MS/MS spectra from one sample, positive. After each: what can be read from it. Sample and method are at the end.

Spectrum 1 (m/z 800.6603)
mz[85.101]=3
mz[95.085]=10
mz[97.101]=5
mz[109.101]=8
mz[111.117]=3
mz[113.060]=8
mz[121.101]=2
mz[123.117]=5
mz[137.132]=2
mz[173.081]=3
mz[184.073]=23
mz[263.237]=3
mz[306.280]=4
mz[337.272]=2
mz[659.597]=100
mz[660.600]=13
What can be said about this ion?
Small ions: 113.060 C6H9O2+, 109.101 C8H13+, 95.085 C7H11+. The spectrum may be mixed. Elutes at 1048 s. Energy setting: 30.

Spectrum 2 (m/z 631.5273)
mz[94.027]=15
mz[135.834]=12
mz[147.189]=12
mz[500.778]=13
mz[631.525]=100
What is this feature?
Ion formula probably C38H72NaO5+. Another ion of the same compound would help confirm this. Elutes at 1048 s. Energy setting: 30.

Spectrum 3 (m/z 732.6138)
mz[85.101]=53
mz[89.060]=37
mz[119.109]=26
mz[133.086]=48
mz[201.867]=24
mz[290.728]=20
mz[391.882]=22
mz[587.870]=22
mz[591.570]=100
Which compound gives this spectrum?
Small ions: 89.060 C4H9O2+, 85.101 C6H13+. Often a marker: 89.060 (polyethylene glycol unit); isomers are possible. Elutes at 1048 s. Energy setting: 30.

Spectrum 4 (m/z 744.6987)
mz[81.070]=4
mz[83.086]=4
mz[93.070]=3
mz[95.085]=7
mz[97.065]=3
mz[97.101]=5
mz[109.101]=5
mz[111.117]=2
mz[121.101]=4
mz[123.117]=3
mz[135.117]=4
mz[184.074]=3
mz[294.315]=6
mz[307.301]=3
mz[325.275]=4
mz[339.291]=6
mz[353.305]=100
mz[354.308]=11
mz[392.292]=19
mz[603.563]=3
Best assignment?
Formula candidates: C45H95NO4P+, score 0.16. Small ions: 97.101 C7H13+, 95.085 C7H11+. The spectrum may be mixed. Elutes at 1049 s. Energy setting: 30.

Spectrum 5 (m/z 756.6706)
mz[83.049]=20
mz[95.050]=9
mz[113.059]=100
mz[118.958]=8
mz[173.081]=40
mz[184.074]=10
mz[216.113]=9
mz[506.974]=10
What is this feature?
Ion formula probably C45H90NO7+. This scan alone may not settle the call. Confidence 0.69. The spectrum may be mixed. Elutes at 1049 s. Energy setting: 30.
Peak assignments: m/z 83.049 C5H7O+; m/z 95.050 C6H7O+; m/z 113.059 C6H9O2+; m/z 173.081 C8H13O4+

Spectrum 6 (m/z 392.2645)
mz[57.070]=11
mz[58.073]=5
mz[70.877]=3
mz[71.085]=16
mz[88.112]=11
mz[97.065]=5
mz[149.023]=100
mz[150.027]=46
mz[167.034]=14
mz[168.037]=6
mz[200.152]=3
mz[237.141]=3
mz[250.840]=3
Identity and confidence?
Ion formula probably C19H38NO7+. Another ion of the same compound would help confirm this. Confidence 0.65. The spectrum may be mixed. Elutes at 1050 s. Energy setting: 30.
Peak assignments: m/z 57.070 C4H9+; m/z 71.085 C5H11+; m/z 88.112 C5H14N+; m/z 97.065 C6H9O+; m/z 149.023 C8H5O3+; m/z 167.034 C8H7O4+

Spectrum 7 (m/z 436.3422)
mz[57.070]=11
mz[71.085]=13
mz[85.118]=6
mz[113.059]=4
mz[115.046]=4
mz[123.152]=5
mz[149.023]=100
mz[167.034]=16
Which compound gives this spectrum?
Likely formula C26H42O4 ([M+NH4]+, ion C26H46NO4+). Confidence 0.92. Elutes at 1051 s. Energy setting: 30.
Peak assignments: m/z 57.070 C4H9+; m/z 71.085 C5H11+; m/z 113.059 C6H9O2+; m/z 149.023 C8H5O3+; m/z 167.034 C8H7O4+
Candidates for C26H42O4 [M+NH4]+, with the chance of each: Dinonyl phthalate, CCCCCCCCCOC(=O)c1ccccc1C(=O)OCCCCCCCCC 0.11; Octyl decyl phthalate, CCCCCCCCCCOC(=O)c1ccccc1C(=O)OCCCCCCCC 0.05; 1-O-heptyl 2-O-undecyl benzene-1,2-dicarboxylate, CCCCCCCCCCCOC(=O)c1ccccc1C(=O)OCCCCCCC 0.04; bis(2-ethylheptyl) benzene-1,2-dicarboxylate, CCCCCC(CC)COC(=O)c1ccccc1C(=O)OCC(CC)CCCCC 0.03; other 0.77

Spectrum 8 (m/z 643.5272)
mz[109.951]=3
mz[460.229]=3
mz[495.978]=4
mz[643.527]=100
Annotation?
Composition C39H72NaO5+; not identified further. Another ion of the same compound would help confirm this. Elutes at 1051 s. Energy setting: 30.

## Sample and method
Organism: Caenorhabditis elegans
MS platform: Thermo Orbitrap ID-X Tribrid
Study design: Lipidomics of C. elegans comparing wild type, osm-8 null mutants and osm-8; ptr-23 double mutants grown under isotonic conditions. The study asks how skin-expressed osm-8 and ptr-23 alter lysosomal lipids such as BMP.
Sample metadata: time: day 1 adult; material: whole worms (day 1 adults); medium: NGM plates with OP50, 51 mM NaCl; genotype: osm-8(dr170) ptr-23(dr180) double mutant; method: positive mode lipidomics, C18
Dataset: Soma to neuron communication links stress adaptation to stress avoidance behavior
